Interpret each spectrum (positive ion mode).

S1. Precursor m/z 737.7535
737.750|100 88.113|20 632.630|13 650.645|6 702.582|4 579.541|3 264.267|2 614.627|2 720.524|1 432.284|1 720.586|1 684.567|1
Candidate ion formulas, none certain: C47H97N2O3+ (score 0.25, explains 41%). By mass alone: 88.113 C5H14N+. Retention time: 539 s.

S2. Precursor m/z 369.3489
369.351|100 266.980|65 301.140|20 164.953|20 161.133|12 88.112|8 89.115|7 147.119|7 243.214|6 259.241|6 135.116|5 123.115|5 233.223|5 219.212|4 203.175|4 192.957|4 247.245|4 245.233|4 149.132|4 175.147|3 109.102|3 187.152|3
By mass alone: 161.133 C12H17+, 149.132 C11H17+, 109.102 C8H13+, 88.112 C5H14N+. Retention time: 506 s.

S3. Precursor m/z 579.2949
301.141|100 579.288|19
Ion formula probably C32H44NaO8+. A better scan would help confirm this. Confidence 0.86. Retention time: 506 s.

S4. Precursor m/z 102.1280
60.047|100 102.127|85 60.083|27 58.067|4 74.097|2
Ion formula probably C6H16N+. Some main peaks are unassigned, so the spectrum may be mixed. Retention time: 523 s.

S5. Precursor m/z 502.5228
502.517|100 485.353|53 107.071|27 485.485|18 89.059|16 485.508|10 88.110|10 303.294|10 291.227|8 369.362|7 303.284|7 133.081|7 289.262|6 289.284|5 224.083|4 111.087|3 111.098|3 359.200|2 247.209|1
By mass alone: 107.071 C4H11O3+, 89.059 C4H9O2+. Retention time: 506 s.

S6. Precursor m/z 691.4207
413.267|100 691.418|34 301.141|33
Composition C40H60NaO8+; not identified further. A better scan would help confirm this. Confidence 0.92. Retention time: 502 s.

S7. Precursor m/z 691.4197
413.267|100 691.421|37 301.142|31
Ion formula probably C40H60NaO8+. A better scan would help confirm this. Confidence 0.88. Retention time: 527 s.

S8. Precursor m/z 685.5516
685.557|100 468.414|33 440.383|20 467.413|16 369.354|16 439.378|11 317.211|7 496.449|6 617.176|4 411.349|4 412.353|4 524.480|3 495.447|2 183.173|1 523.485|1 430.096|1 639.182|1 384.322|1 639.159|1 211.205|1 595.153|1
Ion formula probably C45H74NaO3+. This ion alone may not settle the call. Retention time: 549 s.

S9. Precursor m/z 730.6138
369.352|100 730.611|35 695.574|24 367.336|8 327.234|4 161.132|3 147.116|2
Probably CE 22:6;O, C49H76O3, as [M+NH4]+. Confidence 0.85. Retention time: 552 s.
Fragment ions: 367.336: C27H43+ | 369.352: C27H45+ | 695.574: C49H75O2+ loss of H2O + NH3 | 730.611: C49H80NO3+ (precursor)

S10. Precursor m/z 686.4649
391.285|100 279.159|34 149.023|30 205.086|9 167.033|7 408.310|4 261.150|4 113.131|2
Ion formula probably C40H64NO8+. This ion alone may not settle the call. Confidence 0.67. Retention time: 507 s.
Fragment ions: 149.023: C8H5O3+ | 167.033: C8H7O4+ | 205.086: C12H13O3+ | 279.159: C16H23O4+ | 391.285: C24H39O4+ | 408.310: C24H42NO4+

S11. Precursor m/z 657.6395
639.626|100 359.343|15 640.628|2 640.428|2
Candidate ion formulas, none certain: C41H85O5+ (score 0.83, explains 36%). The first would be C41H84O5 as [M+H]+. Losses from the precursor: H2O to 639.626. Retention time: 558 s.

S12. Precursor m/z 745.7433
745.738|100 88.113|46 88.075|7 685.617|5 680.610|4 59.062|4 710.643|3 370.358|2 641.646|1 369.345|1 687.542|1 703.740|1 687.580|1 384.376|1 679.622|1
By mass alone: 88.113 C5H14N+, 88.075 C4H10NO+. Retention time: 559 s.

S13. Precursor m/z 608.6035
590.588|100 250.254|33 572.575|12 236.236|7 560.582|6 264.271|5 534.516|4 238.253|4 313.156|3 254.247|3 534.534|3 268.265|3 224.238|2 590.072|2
A weak lead: Cer 39:1;O2, C39H77NO3, [M+H]+. Confidence 0.60. Retention time: 501 s.
Fragment ions: 236.236: C16H30N+ | 238.253: C16H32N+ | 250.254: C17H32N+ | 572.575: C39H74NO+ loss of 2 H2O | 590.588: C39H76NO2+ loss of H2O

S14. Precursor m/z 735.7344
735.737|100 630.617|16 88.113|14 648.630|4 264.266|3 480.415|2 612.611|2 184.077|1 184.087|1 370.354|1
Candidate ion formulas, none certain: C47H95N2O3+ (score 0.09, explains 45%). By mass alone: 88.113 C5H14N+. Retention time: 514 s.

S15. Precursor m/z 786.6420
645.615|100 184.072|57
Ion formula probably C45H89NO7P+. A better scan would help confirm this. Confidence 0.71. Retention time: 507 s.
Fragment ions: 184.072: C5H15NO4P+ | 645.615: C43H81O3+ loss of C2H8NO4P

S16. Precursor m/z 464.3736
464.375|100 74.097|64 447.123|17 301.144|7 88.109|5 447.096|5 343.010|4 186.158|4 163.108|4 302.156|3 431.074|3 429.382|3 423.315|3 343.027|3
Ion formula probably C28H50NO4+. A better scan would help confirm this. Confidence 0.73. Retention time: 500 s.
Fragment ions: 74.097: C4H12N+ | 464.375: C28H50NO4+ (precursor)

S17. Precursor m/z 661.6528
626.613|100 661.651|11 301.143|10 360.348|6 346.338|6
Likely inorganic or metal-containing ion. A better scan would help confirm this. Confidence 0.56. Retention time: 548 s.

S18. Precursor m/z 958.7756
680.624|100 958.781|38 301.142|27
Ion formula probably C56H105NNaO9+. This ion alone may not settle the call. Retention time: 560 s.

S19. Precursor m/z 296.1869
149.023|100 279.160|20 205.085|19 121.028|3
[M+NH4]+ of C16H22O4; probably Dibutyl phthalate, CCCCOC(=O)c1ccccc1C(=O)OCCCC or a near isomer. Class: Benzene and substituted derivatives. Confidence 0.90. Retention time: 524 s.
Fragment ions: 149.023: C8H5O3+ loss of C8H21NO | 279.160: C16H23O4+ loss of NH3
Chance of each structure for C16H22O4 [M+NH4]+: Dibutyl phthalate, CCCCOC(=O)c1ccccc1C(=O)OCCCC, p=45% | Diisobutyl phthalate, CC(C)COC(=O)c1ccccc1C(=O)OCC(C)C, p=3% | other, p=52%

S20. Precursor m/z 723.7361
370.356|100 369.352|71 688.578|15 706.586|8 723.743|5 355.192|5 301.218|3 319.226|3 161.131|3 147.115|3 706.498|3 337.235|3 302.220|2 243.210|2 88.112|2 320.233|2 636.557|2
Candidate ion formulas, none certain: C46H95N2O3+ (score 0.54, explains 65%). The first would be C46H94N2O3 as [M+H]+. Retention time: 527 s.

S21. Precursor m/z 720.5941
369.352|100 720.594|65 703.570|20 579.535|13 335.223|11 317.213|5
Ion formula probably C45H79NNaO4+. This ion alone may not settle the call. Confidence 0.88. Retention time: 532 s.
Fragment ions: 317.213: C20H29O3+ | 335.223: C20H31O4+ | 720.594: C45H79NNaO4+ (precursor)

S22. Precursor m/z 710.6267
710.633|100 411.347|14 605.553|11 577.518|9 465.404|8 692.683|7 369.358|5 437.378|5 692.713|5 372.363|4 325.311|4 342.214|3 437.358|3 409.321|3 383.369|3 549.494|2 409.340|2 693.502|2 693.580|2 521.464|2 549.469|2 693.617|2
Ion formula probably C43H84NO6+. A better scan would help confirm this. Confidence 0.82. Retention time: 557 s.
Fragment ions: 325.311: C21H41O2+ | 372.363: C26H46N+ | 383.369: C28H47+ | 409.321: C24H43NO4+• | 411.347: C25H47O4+ | 577.518: C37H69O4+ loss of C6H15NO2 | 710.633: C43H84NO6+ (precursor)

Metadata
Species: Mus musculus
Study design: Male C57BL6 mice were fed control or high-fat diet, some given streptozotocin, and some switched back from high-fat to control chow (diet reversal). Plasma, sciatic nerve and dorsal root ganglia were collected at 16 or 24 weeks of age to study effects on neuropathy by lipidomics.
This injection: material: plasma; strain: C57BL/6; treatment: high-fat diet, diet reversed to control; time: 24 weeks of age
Dataset: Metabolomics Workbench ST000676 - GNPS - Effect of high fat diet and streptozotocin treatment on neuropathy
